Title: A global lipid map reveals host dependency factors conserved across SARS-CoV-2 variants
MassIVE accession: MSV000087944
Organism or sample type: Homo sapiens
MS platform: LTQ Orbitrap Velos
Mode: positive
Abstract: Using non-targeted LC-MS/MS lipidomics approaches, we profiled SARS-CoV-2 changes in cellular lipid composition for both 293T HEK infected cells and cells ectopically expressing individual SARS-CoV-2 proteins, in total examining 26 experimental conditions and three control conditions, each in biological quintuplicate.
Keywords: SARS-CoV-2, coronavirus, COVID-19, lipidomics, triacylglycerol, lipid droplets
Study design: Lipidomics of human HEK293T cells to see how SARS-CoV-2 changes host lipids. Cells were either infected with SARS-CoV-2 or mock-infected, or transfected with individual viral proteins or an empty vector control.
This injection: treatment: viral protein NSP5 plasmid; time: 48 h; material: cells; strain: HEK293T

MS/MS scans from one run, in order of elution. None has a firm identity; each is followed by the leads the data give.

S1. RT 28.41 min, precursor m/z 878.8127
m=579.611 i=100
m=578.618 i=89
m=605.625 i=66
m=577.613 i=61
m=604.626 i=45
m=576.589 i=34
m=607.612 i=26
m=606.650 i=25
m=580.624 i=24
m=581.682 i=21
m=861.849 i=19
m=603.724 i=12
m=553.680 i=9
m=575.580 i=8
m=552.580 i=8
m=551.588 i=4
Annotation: Ion formula C55H106NO6+; adduct and structure open. What was isolated is the M+2 isotope of that ion.

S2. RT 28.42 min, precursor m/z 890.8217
m=591.560 i=100
m=603.554 i=46
m=577.560 i=19 = C38H73O3+
m=617.563 i=16
m=873.760 i=13
m=563.571 i=6
Annotation: Ion formula probably C56H108NO6+. (p = 0.51)

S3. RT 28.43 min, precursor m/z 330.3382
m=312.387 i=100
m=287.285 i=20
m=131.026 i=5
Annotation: Ion formula C20H44NO2+; adduct and structure open. Some main peaks are unassigned, so the spectrum may be mixed.

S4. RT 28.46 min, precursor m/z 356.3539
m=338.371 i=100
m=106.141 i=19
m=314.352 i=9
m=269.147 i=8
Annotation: Ion formula C22H46NO2+; adduct and structure open. Some main peaks are unassigned, so the spectrum may be mixed.

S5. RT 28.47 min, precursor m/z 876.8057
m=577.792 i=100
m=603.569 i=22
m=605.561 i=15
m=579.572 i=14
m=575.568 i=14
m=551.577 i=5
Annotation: Ion formula probably C55H106NO6+. Some main peaks are unassigned, so the spectrum may be mixed.

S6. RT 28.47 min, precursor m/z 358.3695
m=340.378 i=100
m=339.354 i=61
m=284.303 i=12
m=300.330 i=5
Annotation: Ion formula C22H48NO2+; adduct and structure open. A better scan would help confirm this. Some main peaks are unassigned, so the spectrum may be mixed.

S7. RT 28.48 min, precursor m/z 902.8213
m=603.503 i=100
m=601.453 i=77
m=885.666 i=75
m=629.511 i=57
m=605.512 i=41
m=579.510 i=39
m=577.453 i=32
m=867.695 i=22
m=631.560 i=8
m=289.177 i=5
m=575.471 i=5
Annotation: C57H108NO6+; most likely C57H104O6 as [M+NH4]+. No structure assigned. Some main peaks are unassigned, so the spectrum may be mixed.

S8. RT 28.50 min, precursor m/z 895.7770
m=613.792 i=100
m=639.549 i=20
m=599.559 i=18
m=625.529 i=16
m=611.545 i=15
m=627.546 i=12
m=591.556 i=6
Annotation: Ion formula C56H104NaO6+; adduct and structure open. A better scan would help confirm this.

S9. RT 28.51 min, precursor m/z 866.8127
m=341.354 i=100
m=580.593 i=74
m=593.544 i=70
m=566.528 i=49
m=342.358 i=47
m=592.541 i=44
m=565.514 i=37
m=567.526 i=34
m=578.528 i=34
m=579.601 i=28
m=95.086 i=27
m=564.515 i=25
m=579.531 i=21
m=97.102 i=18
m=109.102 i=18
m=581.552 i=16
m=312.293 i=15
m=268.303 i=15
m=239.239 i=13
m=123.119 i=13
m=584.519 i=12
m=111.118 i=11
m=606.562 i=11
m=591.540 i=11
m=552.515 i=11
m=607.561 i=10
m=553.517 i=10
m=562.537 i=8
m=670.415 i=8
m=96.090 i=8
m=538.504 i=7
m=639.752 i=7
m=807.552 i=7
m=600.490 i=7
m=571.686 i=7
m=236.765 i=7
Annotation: By mass alone: 109.102 C8H13+, 97.102 C7H13+, 95.086 C7H11+.

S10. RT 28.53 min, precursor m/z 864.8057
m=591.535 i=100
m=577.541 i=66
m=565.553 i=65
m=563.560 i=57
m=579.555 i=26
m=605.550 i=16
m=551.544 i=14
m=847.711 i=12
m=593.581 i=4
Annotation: Ion formula C54H106NO6+; adduct and structure open. A better scan would help confirm this.

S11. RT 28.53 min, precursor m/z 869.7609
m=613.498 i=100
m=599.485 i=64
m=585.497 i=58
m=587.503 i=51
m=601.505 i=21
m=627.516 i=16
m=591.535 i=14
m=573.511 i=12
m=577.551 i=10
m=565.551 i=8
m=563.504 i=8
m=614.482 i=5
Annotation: Ion formula C54H102NaO6+; adduct and structure open. A better scan would help confirm this. Some main peaks are unassigned, so the spectrum may be mixed.

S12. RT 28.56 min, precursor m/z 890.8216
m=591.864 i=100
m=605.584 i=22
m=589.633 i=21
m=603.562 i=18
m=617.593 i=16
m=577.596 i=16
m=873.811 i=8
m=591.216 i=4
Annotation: Ion formula probably C56H108NO6+. Some main peaks are unassigned, so the spectrum may be mixed.

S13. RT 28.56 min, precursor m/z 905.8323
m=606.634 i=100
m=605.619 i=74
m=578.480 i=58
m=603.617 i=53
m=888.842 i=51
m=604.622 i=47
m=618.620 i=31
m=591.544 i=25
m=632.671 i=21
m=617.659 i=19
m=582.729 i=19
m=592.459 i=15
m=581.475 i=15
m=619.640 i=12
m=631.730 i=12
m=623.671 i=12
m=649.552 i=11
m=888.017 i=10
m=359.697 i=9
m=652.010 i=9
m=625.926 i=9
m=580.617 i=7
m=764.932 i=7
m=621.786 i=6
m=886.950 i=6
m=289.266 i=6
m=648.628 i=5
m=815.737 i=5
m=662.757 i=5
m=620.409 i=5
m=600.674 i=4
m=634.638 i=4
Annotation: Ion formula probably C56H109N2O6+. This ion alone may not settle the call.

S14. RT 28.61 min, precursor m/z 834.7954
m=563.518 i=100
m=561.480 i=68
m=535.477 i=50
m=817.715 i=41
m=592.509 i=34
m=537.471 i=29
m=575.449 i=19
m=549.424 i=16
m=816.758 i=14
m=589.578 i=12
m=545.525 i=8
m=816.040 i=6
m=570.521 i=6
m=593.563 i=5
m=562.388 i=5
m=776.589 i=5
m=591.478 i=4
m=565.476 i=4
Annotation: Ion formula probably C53H104NO5+. Some main peaks are unassigned, so the spectrum may be mixed.

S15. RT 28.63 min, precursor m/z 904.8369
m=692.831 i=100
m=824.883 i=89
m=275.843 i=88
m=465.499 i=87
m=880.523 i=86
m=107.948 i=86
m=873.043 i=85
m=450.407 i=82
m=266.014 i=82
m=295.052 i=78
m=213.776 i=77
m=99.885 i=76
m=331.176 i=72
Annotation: Ion formula probably C57H110NO6+.

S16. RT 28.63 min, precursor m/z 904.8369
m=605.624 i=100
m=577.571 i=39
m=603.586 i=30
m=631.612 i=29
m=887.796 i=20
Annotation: Ion formula probably C57H110NO6+.
